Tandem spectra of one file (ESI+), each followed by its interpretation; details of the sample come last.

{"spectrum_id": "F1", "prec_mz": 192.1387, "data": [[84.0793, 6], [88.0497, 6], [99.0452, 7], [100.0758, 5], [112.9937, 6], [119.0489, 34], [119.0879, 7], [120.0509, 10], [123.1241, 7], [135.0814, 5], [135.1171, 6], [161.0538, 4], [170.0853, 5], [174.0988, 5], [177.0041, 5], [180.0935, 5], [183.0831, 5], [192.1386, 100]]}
DEET, CCN(CC)C(=O)c1cccc(C)c1 or a close isomer (C12H17NO, [M+H]+). Elutes at 302 s.

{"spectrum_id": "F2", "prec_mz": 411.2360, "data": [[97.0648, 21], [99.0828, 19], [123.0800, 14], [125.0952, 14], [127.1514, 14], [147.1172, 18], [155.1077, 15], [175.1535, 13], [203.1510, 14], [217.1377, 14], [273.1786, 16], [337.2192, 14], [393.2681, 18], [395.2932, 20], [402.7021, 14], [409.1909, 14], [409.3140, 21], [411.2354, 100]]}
Ion formula probably C20H36NaO7+. This ion alone may not settle the call. Elutes at 347 s.

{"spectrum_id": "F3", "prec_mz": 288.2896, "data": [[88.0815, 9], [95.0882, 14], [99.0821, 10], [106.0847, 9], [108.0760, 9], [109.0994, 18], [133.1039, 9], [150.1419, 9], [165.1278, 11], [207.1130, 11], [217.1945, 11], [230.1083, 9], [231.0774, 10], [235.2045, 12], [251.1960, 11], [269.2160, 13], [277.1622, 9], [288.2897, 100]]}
Ion formula probably C17H38NO2+. Elutes at 302 s.

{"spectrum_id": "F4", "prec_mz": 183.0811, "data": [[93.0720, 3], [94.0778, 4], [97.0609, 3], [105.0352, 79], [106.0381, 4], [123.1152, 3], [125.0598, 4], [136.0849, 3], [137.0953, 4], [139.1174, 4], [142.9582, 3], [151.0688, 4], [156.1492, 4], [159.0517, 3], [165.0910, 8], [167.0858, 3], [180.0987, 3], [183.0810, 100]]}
Ion formula probably C13H11O+. Elutes at 314 s.

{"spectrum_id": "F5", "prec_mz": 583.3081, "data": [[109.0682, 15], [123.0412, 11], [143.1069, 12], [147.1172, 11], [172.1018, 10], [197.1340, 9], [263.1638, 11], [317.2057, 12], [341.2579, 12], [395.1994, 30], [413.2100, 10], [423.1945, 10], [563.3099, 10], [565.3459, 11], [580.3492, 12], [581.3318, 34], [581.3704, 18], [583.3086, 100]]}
Ion formula probably C28H48NaO11+. This ion alone may not settle the call. Elutes at 313 s.

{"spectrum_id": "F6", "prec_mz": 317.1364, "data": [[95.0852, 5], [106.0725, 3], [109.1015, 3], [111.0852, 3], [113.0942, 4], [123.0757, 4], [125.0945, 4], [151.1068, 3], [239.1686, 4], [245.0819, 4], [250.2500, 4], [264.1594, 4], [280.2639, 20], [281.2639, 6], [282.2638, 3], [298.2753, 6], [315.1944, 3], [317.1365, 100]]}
By mass alone: 151.1068 C5H15N2O3+, 109.1015 C8H13+, 95.0852 C7H11+. No formula scored well. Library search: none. Elutes at 304 s.

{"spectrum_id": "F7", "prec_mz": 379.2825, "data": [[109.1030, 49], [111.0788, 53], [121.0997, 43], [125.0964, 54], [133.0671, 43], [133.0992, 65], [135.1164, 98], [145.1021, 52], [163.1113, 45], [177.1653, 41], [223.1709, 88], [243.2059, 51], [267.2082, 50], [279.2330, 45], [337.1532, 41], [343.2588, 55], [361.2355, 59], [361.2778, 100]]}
The ion is C23H39O4+. This scan alone may not settle the call. Some main peaks are unassigned, so the spectrum may be mixed. Elutes at 343 s.

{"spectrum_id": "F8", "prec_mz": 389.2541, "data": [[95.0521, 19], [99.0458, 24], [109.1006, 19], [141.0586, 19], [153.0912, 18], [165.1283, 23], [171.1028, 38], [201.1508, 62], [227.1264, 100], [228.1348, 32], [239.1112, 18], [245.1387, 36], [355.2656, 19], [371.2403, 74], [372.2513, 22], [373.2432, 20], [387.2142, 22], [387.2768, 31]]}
Ion formula probably C20H37O7+. This scan alone may not settle the call. Elutes at 343 s.

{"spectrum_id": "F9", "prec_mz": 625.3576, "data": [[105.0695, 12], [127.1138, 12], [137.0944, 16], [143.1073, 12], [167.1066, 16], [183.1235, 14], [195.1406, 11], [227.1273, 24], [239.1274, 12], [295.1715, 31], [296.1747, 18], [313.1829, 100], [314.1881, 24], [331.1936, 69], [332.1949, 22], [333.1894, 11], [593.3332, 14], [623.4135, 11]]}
Ion formula probably C33H53O11+. This scan alone may not settle the call. Elutes at 346 s.

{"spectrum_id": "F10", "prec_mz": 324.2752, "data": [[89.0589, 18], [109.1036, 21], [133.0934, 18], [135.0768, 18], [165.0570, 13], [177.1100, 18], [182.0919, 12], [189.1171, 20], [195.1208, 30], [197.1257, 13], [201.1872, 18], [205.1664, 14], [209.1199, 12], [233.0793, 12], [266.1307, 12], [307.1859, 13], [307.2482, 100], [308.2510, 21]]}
Ion formula probably C16H38NO5+. Elutes at 325 s.

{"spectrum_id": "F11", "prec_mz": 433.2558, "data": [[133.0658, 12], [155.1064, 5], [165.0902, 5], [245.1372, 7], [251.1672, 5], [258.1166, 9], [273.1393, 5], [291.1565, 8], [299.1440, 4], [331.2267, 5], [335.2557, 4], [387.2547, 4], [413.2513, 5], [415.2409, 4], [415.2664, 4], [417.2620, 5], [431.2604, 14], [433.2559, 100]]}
No formula scored well. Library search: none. Elutes at 308 s.

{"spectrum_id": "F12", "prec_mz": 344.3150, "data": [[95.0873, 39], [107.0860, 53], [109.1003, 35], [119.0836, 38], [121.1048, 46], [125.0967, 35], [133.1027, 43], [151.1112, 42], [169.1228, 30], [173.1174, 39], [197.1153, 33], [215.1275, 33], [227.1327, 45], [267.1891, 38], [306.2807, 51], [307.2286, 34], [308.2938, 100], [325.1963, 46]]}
Ion formula probably C20H42NO3+. Elutes at 339 s.

{"spectrum_id": "F13", "prec_mz": 368.3011, "data": [[89.0608, 14], [103.0417, 6], [103.0780, 4], [133.0847, 22], [151.0974, 6, "C6H15O4+"], [191.1099, 5], [239.1458, 8], [245.2129, 5], [246.2129, 7], [268.2631, 56, "C17H34NO+"], [309.2054, 5], [333.2420, 6], [333.2686, 5], [351.2728, 100, "C18H39O6+ loss of NH3"], [352.2747, 26], [353.2328, 5], [353.2773, 6], [368.3025, 15, "C18H42NO6+ (precursor)"]]}
The ion is C18H42NO6+. This scan alone may not settle the call. Estimated probability 0.98. Elutes at 326 s.

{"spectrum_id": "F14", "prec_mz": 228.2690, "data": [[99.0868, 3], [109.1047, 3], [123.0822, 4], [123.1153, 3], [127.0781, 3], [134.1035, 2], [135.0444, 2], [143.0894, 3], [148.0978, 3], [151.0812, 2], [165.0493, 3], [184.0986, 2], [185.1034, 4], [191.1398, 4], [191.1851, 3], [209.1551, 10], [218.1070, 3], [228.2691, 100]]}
Ion formula probably C15H34N+. Elutes at 317 s.

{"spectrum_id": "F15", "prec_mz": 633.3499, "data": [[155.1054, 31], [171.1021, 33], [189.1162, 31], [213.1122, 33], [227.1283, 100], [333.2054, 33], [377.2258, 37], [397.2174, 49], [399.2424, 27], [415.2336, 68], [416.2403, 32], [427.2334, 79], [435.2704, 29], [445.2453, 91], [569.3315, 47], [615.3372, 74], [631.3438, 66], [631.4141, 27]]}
Neutral losses: H2O to 615.3372, CH2O2 + H2O to 569.3315. By mass alone: 171.1021 C9H15O3+. Formula candidates: C32H49N4O9+ (82% of fragment height). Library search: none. Elutes at 318 s.

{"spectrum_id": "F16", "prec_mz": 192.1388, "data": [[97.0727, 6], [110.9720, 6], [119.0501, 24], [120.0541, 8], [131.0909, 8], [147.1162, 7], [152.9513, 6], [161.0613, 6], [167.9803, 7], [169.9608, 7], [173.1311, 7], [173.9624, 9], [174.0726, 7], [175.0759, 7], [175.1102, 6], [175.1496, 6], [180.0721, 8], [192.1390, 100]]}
The ion is C12H18NO+. Elutes at 333 s.

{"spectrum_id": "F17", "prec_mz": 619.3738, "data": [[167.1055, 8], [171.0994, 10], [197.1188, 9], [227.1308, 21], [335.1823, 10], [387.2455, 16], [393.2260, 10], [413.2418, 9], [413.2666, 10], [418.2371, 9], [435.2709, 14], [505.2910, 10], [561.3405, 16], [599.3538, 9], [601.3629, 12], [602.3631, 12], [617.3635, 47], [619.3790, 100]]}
Neutral losses: H2O to 601.3629. No formula scored well. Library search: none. Elutes at 313 s.

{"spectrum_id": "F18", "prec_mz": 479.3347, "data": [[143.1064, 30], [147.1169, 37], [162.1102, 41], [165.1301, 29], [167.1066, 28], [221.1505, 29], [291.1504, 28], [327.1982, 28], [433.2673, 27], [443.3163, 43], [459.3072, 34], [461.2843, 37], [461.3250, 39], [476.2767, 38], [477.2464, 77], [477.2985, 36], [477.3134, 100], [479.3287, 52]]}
Neutral losses: H2O to 461.3250. By mass alone: 147.1169 C11H15+. No formula scored well. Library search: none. Elutes at 304 s.

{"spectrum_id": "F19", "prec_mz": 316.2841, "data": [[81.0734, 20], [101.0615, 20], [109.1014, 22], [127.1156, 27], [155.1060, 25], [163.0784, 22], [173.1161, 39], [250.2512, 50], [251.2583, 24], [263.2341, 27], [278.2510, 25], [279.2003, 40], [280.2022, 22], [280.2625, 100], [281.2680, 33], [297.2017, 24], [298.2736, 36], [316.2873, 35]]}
Ion formula probably C18H38NO3+. Some main peaks are unassigned, so the spectrum may be mixed. Elutes at 308 s.

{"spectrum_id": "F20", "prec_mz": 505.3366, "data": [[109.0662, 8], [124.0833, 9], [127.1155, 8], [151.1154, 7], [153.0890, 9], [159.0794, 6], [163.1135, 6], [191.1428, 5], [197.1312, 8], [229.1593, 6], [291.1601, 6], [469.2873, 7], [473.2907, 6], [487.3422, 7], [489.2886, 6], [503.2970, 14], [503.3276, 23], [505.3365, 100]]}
Ion formula probably C24H50NaO9+. This ion alone may not settle the call. Elutes at 333 s.

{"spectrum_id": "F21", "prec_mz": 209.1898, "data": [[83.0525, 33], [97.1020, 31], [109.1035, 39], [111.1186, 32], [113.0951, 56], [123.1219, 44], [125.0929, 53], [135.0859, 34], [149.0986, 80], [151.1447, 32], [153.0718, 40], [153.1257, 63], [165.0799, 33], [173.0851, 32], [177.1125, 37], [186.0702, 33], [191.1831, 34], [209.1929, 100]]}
By mass alone: 97.1020 C7H13+. No formula scored well. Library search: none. Elutes at 316 s.

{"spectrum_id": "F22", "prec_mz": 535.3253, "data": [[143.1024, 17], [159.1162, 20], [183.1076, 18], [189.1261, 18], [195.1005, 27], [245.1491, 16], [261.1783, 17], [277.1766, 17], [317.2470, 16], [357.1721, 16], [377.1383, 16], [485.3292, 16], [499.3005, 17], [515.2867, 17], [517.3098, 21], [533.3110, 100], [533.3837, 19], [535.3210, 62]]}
Ion formula probably C28H48NaO8+. Elutes at 336 s.

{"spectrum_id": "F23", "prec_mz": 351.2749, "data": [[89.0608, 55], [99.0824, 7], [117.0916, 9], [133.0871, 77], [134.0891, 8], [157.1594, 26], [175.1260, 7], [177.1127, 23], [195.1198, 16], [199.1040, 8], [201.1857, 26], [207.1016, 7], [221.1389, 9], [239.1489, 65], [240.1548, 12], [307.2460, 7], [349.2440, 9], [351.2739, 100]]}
Ion formula probably C18H39O6+. This scan alone may not settle the call. Elutes at 326 s.

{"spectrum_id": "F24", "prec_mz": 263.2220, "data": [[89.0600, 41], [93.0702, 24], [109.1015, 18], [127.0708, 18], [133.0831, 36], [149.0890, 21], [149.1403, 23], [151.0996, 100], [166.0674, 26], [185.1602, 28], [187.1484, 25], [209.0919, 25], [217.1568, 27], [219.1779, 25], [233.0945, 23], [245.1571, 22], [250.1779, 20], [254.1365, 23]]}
The ion is C14H31O4+. This scan alone may not settle the call. Some main peaks are unassigned, so the spectrum may be mixed. Elutes at 323 s.

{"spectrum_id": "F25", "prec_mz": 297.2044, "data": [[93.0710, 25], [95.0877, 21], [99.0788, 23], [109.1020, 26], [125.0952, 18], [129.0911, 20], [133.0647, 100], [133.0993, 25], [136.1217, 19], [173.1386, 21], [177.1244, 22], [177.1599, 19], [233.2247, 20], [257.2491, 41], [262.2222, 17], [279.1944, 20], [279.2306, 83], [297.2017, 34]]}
The ion is C15H30NaO4+. This ion alone may not settle the call. Elutes at 309 s.

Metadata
Organism: Homo sapiens
Acquired on: maXis
Preparation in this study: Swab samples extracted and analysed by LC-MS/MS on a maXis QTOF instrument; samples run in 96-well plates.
Material: skin of right hand
Data set: Amazon skin and environmental samples
